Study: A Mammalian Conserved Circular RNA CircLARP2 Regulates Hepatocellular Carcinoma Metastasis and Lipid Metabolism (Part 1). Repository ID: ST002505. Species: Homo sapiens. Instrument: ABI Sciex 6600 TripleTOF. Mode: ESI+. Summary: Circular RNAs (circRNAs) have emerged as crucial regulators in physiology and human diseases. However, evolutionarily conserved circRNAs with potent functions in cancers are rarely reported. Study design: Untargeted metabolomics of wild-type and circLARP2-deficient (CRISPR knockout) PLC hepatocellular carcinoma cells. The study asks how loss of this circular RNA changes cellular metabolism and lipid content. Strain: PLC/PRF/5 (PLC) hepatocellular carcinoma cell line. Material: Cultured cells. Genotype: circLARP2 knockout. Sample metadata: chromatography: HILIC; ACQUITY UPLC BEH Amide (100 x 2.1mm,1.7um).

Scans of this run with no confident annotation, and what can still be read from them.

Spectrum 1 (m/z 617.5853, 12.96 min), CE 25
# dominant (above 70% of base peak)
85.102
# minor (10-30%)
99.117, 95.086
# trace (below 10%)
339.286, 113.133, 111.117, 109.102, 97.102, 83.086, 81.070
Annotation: Ion formula probably C41H77O3+. Another ion of the same compound would help confirm this. Estimated probability 0.81. The spectrum may be mixed.

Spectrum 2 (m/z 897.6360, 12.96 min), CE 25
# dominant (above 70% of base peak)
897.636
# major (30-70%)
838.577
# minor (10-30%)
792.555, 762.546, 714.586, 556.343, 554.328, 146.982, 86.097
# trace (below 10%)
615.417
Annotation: Fragments with one fitting formula: 86.097 C5H12N+. No formula scored well. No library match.

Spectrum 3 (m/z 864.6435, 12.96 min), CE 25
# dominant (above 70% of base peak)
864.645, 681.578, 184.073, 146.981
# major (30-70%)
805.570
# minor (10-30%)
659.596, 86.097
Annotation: Peaks explained: 805.570 C45H83NaO8P+, 146.981 C2H5NaO4P+. Ion formula probably C48H92NNaO8P+. Class: Glycerophospholipids. Estimated probability 0.87.

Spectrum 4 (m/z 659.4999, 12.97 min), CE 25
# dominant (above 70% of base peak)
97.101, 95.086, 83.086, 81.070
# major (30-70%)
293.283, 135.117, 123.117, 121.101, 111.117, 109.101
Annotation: Ion formula probably C39H72KO5+.

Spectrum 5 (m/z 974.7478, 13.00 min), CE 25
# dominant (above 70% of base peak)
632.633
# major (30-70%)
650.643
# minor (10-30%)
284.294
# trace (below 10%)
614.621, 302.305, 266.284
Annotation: Neutral losses: C12H20O10 to 650.643. Assigned ions: 650.643 C42H84NO3+, 632.633 C42H82NO2+, 284.294 C18H38NO+, 266.284 C18H36N+. Tentatively the lipid Hex2Cer 42:1;O2 (C54H103NO13, [M+H]+). Estimated probability 0.51.

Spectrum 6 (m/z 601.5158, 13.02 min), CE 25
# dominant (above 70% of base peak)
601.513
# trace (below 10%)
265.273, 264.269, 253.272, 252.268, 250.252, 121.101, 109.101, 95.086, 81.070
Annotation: Fragments with one fitting formula: 109.101 C8H13+, 95.086 C7H11+, 81.070 C6H9+. No formula scored well. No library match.

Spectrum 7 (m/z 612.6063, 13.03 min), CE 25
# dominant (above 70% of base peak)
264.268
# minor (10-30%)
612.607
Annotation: Tentatively the lipid Cer 42:2;O2 (C42H81NO3, [M+H-2H2O]+). Another ion of the same compound would help confirm this. Estimated probability 0.55.

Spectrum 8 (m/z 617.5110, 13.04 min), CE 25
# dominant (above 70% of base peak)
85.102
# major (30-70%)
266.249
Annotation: C37H70NaO5+; most likely C37H70O5 as [M+Na]+. No structure assigned. Class: Glycerolipids. This scan alone may not settle the call. Estimated probability 0.92. The spectrum may be mixed.
